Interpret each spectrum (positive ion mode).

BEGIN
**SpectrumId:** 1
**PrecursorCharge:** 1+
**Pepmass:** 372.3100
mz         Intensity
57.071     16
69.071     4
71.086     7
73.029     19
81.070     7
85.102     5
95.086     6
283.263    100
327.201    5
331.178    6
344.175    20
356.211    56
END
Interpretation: Tentative composition C21H42NO4+. This scan alone may not settle the call. (p = 0.84). Eluted at 635 s.
Peak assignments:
- m/z 57.071 C4H9+
- m/z 69.071 C5H9+
- m/z 71.086 C5H11+
- m/z 73.029 C3H5O2+
- m/z 81.070 C6H9+
- m/z 85.102 C6H13+
- m/z 95.086 C7H11+
- m/z 283.263 C18H35O2+

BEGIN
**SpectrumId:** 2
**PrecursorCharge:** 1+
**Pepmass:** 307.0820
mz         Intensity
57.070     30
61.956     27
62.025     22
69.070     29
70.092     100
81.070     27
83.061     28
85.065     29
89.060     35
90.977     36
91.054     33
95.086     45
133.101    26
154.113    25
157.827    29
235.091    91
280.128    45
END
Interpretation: Tentative composition C16H11N4O3+. This spectrum alone may not be enough to confirm it. Eluted at 628 s.

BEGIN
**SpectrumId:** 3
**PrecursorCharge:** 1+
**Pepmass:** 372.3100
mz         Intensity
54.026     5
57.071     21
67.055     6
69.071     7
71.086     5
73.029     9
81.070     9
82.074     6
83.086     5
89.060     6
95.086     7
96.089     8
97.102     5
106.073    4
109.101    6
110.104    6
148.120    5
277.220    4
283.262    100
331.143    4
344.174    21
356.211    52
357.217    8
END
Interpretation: Tentative composition C21H42NO4+. (p = 0.63). Eluted at 633 s.
Peak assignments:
- m/z 57.071 C4H9+
- m/z 67.055 C5H7+
- m/z 69.071 C5H9+
- m/z 71.086 C5H11+
- m/z 73.029 C3H5O2+
- m/z 81.070 C6H9+
- m/z 83.086 C6H11+
- m/z 95.086 C7H11+
- m/z 97.102 C7H13+
- m/z 109.101 C8H13+
- m/z 283.262 C18H35O2+

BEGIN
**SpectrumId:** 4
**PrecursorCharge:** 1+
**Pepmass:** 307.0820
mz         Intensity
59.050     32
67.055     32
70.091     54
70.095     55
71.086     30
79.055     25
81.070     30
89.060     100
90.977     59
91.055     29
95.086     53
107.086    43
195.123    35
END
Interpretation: Tentative composition C16H11N4O3+. This spectrum alone may not be enough to confirm it. Eluted at 635 s.

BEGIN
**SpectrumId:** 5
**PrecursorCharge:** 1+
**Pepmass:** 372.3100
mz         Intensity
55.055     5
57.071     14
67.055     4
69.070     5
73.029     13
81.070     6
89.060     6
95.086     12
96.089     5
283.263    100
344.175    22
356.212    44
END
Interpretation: Tentative composition C21H42NO4+. (p = 0.63). Eluted at 634 s.
Peak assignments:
- m/z 55.055 C4H7+
- m/z 57.071 C4H9+
- m/z 67.055 C5H7+
- m/z 69.070 C5H9+
- m/z 73.029 C3H5O2+
- m/z 81.070 C6H9+
- m/z 95.086 C7H11+
- m/z 283.263 C18H35O2+

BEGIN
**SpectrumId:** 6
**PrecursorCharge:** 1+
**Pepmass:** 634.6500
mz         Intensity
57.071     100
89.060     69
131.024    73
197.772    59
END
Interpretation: Tentative composition C42H84NO2+. (p = 0.79). Eluted at 628 s.
Peak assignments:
- m/z 57.071 C4H9+

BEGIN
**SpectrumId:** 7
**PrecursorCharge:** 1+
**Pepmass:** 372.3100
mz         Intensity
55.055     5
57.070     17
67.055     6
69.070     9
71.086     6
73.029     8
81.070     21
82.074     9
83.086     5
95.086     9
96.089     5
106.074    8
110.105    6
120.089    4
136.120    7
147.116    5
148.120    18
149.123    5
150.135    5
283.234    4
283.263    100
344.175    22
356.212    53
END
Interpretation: Tentative composition C21H42NO4+. (p = 0.63). Eluted at 631 s.
Peak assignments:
- m/z 55.055 C4H7+
- m/z 57.070 C4H9+
- m/z 67.055 C5H7+
- m/z 69.070 C5H9+
- m/z 71.086 C5H11+
- m/z 73.029 C3H5O2+
- m/z 81.070 C6H9+
- m/z 83.086 C6H11+
- m/z 95.086 C7H11+
- m/z 147.116 C11H15+
- m/z 283.263 C18H35O2+

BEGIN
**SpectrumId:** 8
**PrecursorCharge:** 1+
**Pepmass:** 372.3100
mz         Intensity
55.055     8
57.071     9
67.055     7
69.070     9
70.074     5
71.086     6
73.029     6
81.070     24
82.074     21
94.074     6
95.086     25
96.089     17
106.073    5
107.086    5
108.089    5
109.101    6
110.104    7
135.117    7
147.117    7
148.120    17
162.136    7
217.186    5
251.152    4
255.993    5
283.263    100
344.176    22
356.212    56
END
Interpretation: Tentative composition C21H42NO4+. (p = 0.79). Eluted at 629 s.
Peak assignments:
- m/z 55.055 C4H7+
- m/z 57.071 C4H9+
- m/z 67.055 C5H7+
- m/z 69.070 C5H9+
- m/z 71.086 C5H11+
- m/z 73.029 C3H5O2+
- m/z 81.070 C6H9+
- m/z 95.086 C7H11+
- m/z 107.086 C8H11+
- m/z 109.101 C8H13+
- m/z 135.117 C10H15+
- m/z 147.117 C11H15+
- m/z 283.263 C18H35O2+

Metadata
Source: Papio
Acquired on: Q Exactive
Preparation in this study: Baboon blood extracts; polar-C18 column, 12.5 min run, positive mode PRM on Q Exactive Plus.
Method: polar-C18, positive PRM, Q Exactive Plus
Material: blood
Data set: Massive UTEP BB Pos PRM 04192019
Accession: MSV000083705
